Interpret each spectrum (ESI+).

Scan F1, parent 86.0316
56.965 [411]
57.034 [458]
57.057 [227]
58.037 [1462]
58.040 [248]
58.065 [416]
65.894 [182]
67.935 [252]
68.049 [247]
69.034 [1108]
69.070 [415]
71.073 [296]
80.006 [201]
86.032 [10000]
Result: Ion formula C4H5O2+; adduct and structure open. What was isolated is the M+1 isotope of that ion. tR 203 s.

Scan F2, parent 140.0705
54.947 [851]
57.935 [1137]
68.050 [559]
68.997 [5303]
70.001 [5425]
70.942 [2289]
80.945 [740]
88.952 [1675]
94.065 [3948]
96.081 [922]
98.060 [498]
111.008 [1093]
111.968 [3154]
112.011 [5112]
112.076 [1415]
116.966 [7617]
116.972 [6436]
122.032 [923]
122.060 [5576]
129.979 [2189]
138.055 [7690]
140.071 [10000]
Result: Ion formula C7H10NO2+; adduct and structure open. tR 206 s.

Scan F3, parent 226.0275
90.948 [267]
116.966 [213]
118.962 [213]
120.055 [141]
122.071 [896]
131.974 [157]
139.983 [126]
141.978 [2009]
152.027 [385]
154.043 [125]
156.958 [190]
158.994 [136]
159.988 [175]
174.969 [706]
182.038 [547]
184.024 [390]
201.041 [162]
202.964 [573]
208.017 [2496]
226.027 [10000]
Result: Precursor loses H2O to 208.017, CO2 to 182.038, C2H2O3 to 152.027. Fragments with one fitting formula: 122.071 C6H8N3+, 120.055 C6H6N3+. tR 209 s.

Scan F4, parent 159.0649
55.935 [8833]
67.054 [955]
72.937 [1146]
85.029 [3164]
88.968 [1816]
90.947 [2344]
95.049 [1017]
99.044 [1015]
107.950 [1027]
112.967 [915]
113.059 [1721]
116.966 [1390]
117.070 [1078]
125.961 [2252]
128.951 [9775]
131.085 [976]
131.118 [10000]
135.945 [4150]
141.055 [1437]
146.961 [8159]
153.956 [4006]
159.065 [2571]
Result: Best ion formula, uncertain: C7H11O4+. Much of the strong signal is not assigned to this ion. tR 211 s.

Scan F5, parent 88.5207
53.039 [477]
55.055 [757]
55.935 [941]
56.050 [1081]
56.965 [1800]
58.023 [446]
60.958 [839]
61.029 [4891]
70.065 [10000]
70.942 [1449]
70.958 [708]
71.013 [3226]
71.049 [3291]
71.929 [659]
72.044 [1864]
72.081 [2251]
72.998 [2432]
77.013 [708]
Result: Unknown. tR 220 s.

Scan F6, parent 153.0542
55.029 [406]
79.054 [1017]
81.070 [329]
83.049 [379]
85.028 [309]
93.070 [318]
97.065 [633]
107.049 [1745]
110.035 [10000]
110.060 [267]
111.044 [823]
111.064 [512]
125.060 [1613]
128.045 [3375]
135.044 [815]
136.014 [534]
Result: Ion formula C8H9O3+; adduct and structure open. tR 222 s.

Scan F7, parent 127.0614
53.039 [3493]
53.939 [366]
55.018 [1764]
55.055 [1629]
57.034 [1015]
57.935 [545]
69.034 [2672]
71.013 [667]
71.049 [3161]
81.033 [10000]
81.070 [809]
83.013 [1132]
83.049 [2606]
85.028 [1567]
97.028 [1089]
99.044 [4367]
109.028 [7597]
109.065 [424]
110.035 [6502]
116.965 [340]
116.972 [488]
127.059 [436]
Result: Ion C4H7N4O+, likely [M+H]+ of C4H6N4O; structure open. tR 223 s.

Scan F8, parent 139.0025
55.018 [723] C3H3O+ loss of C3O3
55.055 [409]
65.039 [545]
67.054 [597]
68.997 [10000] C3HO2+ loss of C3H2O2
69.034 [375]
72.937 [458]
83.049 [773]
91.054 [396]
93.070 [1371]
95.049 [1241]
97.028 [559]
97.065 [892]
111.008 [5044] C5H3O3+ loss of CO
111.044 [1801]
111.081 [759]
115.970 [596]
121.028 [5864]
121.065 [894]
122.060 [790]
129.018 [882]
139.003 [510] C6H3O4+ (precursor)
Result: Best ion formula, uncertain: C6H3O4+. This scan alone may not settle the call. tR 229 s.

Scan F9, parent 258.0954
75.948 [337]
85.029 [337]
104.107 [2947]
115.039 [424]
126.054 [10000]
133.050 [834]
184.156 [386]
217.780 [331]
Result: Precursor loses C5H8O4 to 126.054. Fragments with one fitting formula: 133.050 C5H9O4+, 104.107 C5H14NO+. tR 229 s.

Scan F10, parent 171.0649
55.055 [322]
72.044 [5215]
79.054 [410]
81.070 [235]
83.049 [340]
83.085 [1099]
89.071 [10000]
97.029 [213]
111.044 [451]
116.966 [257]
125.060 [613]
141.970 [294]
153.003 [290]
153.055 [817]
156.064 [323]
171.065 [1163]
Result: Ion C8H11O4+, likely [M+H]+ of C8H10O4; structure open. tR 229 s.

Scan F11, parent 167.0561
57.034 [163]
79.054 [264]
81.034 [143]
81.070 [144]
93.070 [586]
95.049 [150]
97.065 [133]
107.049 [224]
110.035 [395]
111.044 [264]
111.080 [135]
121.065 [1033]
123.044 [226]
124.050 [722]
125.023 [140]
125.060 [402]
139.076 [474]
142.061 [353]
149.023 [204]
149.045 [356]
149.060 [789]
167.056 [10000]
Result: Best ion formula, uncertain: C6H7N4O2+. The call may need more than this one scan. tR 231 s.

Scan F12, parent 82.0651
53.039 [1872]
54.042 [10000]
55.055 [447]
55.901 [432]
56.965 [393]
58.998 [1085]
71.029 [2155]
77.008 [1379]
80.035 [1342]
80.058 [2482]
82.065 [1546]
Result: Best ion formula, uncertain: C5H8N+. tR 232 s.

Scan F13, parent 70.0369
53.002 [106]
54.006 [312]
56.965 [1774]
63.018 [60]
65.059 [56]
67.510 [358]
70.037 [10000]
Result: Best ion formula, uncertain: C4H5O+. What was isolated is the M+1 isotope of that ion. tR 233 s.

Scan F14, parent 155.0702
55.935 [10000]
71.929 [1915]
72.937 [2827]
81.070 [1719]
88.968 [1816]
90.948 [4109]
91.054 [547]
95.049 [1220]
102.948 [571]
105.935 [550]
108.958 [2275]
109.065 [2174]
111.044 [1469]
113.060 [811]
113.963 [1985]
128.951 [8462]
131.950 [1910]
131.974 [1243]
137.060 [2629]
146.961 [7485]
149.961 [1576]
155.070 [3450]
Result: Ion formula C8H11O3+; adduct and structure open. Much of the strong signal is not assigned to this ion. tR 233 s.

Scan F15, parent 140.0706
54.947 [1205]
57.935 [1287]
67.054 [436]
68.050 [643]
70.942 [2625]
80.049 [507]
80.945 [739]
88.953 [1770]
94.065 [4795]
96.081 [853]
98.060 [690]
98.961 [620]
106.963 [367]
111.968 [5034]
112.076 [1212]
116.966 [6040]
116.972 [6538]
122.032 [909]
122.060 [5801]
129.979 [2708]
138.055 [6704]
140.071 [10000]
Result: Ion formula C7H10NO2+; adduct and structure open. tR 243 s.

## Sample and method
Species: Homo sapiens
Sample: material: breast milk; method: LC-MS/MS positive, data-dependent MS2 setting IE1
Data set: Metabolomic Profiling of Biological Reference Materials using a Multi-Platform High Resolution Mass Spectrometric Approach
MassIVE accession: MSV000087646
